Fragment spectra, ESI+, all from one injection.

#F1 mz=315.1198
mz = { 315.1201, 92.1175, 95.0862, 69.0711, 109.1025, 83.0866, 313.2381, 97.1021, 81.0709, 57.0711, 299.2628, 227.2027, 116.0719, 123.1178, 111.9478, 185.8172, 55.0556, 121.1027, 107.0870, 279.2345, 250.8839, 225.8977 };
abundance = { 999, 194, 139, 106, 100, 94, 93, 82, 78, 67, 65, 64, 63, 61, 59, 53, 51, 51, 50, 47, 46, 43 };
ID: Low-mass fragments fit 123.1178 C9H15+, 121.1027 C9H13+, 116.0719 C5H10NO2+, 109.1025 C8H13+, 107.0870 C8H11+, 97.1021 C7H13+, 95.0862 C7H11+, 83.0866 C6H11+, 81.0709 C6H9+, 69.0711 C5H9+, 57.0711 C4H9+, 55.0556 C4H7+. RT 11.4 min.

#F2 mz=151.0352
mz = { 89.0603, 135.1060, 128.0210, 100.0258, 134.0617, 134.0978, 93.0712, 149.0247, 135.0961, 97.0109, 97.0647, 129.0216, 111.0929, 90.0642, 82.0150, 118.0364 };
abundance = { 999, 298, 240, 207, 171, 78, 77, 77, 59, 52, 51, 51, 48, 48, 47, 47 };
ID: Probably not a sample metabolite as such: magnesium adduct ion, MgC5H7N2O2+. A better scan would help confirm this. (p = 0.75). RT 11.3 min.

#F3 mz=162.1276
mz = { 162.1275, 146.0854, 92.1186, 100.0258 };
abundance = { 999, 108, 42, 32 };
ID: Ion formula probably C11H16N+. A better scan would help confirm this. RT 11.4 min.

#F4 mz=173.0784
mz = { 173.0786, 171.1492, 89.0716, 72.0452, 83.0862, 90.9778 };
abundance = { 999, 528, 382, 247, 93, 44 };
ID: Composition C6H14NaO4+; not identified further. This ion alone may not settle the call. Much of the strong signal is not assigned to this ion. RT 11.3 min.

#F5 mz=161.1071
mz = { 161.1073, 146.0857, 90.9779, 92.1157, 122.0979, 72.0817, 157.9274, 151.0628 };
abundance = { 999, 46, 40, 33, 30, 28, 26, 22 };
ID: Ion formula probably C10H13N2+. A better scan would help confirm this. RT 11.4 min.

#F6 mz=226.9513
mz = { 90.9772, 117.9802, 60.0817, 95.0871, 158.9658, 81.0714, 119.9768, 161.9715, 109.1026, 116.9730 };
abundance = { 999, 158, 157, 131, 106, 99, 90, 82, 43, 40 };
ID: Reads as inorganic or metal-containing ion. (p = 0.80). RT 11.3 min.

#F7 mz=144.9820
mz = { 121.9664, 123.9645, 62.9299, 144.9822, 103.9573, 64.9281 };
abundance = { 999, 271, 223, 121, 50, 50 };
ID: Reads as inorganic or metal-containing ion. (p = 0.80). RT 11.5 min.

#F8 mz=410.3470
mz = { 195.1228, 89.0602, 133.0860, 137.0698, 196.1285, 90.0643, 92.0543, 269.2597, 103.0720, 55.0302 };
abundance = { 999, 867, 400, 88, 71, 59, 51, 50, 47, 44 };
ion = ["C8H19O5+", "", "", "", "", "", "", "", "", ""]
ID: Ion C21H48NO6+, likely [M+NH4]+ of C21H44O6; structure open. (p = 0.82). RT 11.4 min.

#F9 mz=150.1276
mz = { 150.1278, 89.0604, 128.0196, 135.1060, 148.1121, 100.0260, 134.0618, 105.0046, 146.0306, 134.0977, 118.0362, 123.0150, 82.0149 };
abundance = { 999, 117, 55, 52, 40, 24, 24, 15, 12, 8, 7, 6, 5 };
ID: Composition C10H16N+; not identified further. RT 11.3 min.

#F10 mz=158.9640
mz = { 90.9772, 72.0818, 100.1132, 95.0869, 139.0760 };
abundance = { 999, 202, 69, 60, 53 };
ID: No annotation. RT 11.3 min.

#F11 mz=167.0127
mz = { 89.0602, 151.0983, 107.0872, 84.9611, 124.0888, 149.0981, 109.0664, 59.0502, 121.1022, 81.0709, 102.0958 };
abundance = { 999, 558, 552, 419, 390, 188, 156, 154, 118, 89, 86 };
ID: Probably not a sample metabolite as such: calcium adduct ion, CaC5H7N2O2+. A better scan would help confirm this. (p = 0.86). RT 11.4 min.

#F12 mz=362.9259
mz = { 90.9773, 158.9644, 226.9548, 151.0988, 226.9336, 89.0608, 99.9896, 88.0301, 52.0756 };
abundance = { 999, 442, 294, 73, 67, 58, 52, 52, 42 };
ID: Probably not a sample metabolite as such: salt cluster ion, C5H5O10Na6+. (p = 0.94). RT 11.4 min.

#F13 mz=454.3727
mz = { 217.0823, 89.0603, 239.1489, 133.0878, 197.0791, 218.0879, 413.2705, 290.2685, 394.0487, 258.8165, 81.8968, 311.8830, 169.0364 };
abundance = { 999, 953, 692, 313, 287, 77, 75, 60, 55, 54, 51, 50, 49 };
ion = ["", "C4H9O2+", "C10H23O6+", "C6H13O3+", "", "", "", "C16H36NO3+ loss of C7H16O4", "", "", "", "", "C4H9O7+"]
ID: Composition C23H52NO7+; not identified further. A better scan would help confirm this. (p = 0.94). RT 11.4 min.

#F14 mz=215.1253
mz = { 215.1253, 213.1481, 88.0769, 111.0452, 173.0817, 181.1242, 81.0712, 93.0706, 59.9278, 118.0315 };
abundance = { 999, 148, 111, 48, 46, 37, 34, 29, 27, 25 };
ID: Unassigned. RT 11.4 min.

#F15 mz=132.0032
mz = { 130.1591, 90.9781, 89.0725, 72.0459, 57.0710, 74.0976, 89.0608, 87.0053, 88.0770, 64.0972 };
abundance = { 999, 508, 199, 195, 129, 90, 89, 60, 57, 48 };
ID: No annotation. RT 11.4 min.

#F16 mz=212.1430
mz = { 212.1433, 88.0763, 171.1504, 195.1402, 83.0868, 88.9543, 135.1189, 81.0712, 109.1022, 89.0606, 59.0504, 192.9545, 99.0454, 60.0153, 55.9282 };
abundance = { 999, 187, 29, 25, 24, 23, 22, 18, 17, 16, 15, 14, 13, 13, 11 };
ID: Ion formula probably C13H19NNa+. This ion alone may not settle the call. RT 11.3 min.

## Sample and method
Study organism: Law enforcement seizures, Powder
Sample: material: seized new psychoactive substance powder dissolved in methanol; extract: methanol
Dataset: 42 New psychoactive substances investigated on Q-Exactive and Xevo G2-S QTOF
Tags: new psychoactive substances, NPS, data dependent acquisition, data independent acquisition
